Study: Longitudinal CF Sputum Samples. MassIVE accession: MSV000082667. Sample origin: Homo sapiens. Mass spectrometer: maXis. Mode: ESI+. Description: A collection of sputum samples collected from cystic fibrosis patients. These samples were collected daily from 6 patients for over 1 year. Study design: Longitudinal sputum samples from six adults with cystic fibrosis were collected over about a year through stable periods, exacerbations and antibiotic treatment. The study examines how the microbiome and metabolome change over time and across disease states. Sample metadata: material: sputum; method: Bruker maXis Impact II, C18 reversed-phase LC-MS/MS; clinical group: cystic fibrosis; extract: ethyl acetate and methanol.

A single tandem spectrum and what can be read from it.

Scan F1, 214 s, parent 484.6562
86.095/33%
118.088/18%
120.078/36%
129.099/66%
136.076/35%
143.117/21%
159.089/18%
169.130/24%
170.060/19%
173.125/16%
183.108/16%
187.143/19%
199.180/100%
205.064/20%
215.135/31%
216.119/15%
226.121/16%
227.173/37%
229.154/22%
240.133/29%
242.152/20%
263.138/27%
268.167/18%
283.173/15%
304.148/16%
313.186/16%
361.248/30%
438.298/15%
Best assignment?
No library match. Formula: undetermined. Small ions: 143.117 C7H15N2O+, 86.095 C5H12N+.
